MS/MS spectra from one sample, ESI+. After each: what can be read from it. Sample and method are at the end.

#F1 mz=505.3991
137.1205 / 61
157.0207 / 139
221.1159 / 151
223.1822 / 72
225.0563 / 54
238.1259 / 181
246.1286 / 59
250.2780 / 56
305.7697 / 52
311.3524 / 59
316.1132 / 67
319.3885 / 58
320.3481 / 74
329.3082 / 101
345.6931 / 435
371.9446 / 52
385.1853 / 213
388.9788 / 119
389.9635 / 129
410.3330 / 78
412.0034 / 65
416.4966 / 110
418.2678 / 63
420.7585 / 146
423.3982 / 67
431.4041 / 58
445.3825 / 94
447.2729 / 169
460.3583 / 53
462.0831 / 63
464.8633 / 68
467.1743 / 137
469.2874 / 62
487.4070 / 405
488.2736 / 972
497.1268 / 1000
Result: Ion formula probably C30H53N2O4+. This scan alone may not settle the call. Much of the strong signal is not assigned to this ion. Observed at 16.2 min.

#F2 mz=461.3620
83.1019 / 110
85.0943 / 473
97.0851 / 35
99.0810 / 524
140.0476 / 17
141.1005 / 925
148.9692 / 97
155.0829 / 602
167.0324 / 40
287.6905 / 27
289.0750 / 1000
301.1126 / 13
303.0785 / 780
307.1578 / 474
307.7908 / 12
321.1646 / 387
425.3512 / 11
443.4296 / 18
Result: Composition C29H49O4+; not identified further. This scan alone may not settle the call. Much of the strong signal is not assigned to this ion. Observed at 16.2 min.

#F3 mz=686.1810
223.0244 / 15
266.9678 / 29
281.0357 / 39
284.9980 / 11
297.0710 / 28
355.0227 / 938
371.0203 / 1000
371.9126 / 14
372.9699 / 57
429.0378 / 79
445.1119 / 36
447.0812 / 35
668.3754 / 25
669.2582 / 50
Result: Reads as siloxane background ion. This scan alone may not settle the call. Observed at 16.3 min.

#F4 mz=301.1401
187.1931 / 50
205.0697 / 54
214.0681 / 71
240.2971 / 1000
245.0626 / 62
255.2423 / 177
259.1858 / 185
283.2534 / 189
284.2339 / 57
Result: Composition C16H22NaO4+; not identified further. This ion alone may not settle the call. Observed at 16.3 min.

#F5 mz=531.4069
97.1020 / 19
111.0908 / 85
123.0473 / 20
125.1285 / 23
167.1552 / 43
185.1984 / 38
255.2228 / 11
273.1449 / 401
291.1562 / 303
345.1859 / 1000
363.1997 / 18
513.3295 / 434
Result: Ion formula probably C30H59O5S+. This scan alone may not settle the call. Much of the strong signal is not assigned to this ion. Observed at 16.5 min.

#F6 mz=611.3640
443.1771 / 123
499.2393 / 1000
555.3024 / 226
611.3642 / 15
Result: Ion formula probably C40H52O3P+. Observed at 16.5 min.
Annotated peaks: 443.1771 C28H28O3P+ loss of C12H24; 499.2393 C32H36O3P+ loss of C8H16; 555.3024 C36H44O3P+ loss of C4H8; 611.3642 precursor
Structure candidates for C40H51O3P [M+H]+, most likely first: CC(C)(C)c1ccc(OP(Oc2ccc(-c3ccccc3)cc2)Oc2ccc(C(C)(C)C)cc2C(C)(C)C)c(C(C)(C)C)c1 (in silico) (10%); not listed (90%)

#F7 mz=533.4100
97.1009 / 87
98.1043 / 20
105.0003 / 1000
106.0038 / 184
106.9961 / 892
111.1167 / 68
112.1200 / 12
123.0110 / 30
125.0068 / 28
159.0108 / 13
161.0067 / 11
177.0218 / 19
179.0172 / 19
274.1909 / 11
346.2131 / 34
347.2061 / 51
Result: Low-mass fragments fit 111.1167 C8H15+, 97.1009 C7H13+. No confident formula. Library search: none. Observed at 16.6 min.

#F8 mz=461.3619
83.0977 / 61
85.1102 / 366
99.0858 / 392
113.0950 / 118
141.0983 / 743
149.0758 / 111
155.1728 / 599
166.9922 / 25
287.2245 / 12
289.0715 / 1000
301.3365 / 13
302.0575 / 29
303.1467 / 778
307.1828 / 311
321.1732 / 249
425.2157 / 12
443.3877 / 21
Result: Composition C29H49O4+; not identified further. This scan alone may not settle the call. Much of the strong signal is not assigned to this ion. Observed at 16.6 min.

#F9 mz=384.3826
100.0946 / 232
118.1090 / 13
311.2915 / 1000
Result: Composition C24H50NO2+; not identified further. This scan alone may not settle the call. Observed at 16.7 min.

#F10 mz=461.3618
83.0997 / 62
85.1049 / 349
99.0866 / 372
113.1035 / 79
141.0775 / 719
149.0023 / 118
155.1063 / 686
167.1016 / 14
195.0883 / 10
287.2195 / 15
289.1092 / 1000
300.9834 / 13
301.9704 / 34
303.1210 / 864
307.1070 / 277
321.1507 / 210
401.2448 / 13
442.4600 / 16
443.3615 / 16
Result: Composition C29H49O4+; not identified further. This scan alone may not settle the call. Much of the strong signal is not assigned to this ion. Observed at 16.8 min.

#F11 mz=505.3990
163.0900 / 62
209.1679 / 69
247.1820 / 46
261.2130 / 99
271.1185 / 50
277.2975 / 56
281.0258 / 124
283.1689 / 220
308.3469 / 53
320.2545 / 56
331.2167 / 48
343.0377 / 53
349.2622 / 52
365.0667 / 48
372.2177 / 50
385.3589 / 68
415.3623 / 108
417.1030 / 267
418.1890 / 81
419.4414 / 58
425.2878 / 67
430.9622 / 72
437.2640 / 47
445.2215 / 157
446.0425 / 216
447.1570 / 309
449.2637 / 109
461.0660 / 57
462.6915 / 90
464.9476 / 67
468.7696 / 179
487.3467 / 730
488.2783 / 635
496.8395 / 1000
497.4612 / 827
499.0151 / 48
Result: Ion formula probably C30H53N2O4+. This scan alone may not settle the call. Much of the strong signal is not assigned to this ion. Observed at 16.8 min.

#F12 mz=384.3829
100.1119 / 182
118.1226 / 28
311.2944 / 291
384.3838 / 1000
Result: [M+H]+ of C24H49NO2; a weak lead is Diethylaminoethyl stearate, CCCCCCCCCCCCCCCCCC(=O)OCCN(CC)CC or something close to it. Class: Fatty Acyls. Observed at 16.8 min.
Annotated peaks: 100.1119 C6H14N+; 118.1226 C6H16NO+; 311.2944 C20H39O2+ loss of C4H11N; 384.3838 precursor
Structure candidates for C24H49NO2 [M+H]+, most likely first: Diethylaminoethyl stearate, CCCCCCCCCCCCCCCCCC(=O)OCCN(CC)CC (53%); not listed (47%)

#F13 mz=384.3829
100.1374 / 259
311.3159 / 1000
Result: Composition C24H50NO2+; not identified further. Observed at 16.8 min.

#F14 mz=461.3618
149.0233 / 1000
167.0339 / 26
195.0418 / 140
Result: C29H49O4+; most likely C29H48O4 as [M+H]+. No structure assigned. Observed at 16.9 min.
Annotated peaks: 149.0233 C8H5O3+
Structure candidates for C29H48O4 [M+H]+, most likely first: 1-O-decyl 2-O-undecyl benzene-1,2-dicarboxylate, CCCCCCCCCCCOC(=O)c1ccccc1C(=O)OCCCCCCCCCC (21%); 2-O-heptan-2-yl 1-O-tetradecyl benzene-1,2-dicarboxylate, CCCCCCCCCCCCCCOC(=O)c1ccccc1C(=O)OC(C)CCCCC (6%); 2-henicosoxycarbonylbenzoic acid, CCCCCCCCCCCCCCCCCCCCCOC(=O)c1ccccc1C(=O)O (5%); not listed (68%)

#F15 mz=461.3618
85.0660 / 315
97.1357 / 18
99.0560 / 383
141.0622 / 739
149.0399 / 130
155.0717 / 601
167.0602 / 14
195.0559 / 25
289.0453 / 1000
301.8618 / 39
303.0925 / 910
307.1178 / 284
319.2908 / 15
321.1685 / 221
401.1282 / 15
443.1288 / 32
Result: Ion formula probably C29H49O4+. This scan alone may not settle the call. Much of the strong signal is not assigned to this ion. Observed at 16.9 min.

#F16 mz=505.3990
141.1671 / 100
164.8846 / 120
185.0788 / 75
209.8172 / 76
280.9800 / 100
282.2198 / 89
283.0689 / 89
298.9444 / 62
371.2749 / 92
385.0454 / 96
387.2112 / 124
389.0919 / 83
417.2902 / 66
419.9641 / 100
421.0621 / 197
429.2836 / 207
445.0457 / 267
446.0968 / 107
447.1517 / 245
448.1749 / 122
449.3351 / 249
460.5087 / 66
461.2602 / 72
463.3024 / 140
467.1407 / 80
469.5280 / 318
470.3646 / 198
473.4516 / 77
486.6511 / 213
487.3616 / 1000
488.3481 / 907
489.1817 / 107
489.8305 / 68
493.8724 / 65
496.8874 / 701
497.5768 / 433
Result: Ion formula probably C30H53N2O4+. This scan alone may not settle the call. Observed at 16.9 min.

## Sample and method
MS platform: LTQ Velos ETD
Method: LC-MS/MS lipidomics, positive mode
Run type: pooled QC
Dataset: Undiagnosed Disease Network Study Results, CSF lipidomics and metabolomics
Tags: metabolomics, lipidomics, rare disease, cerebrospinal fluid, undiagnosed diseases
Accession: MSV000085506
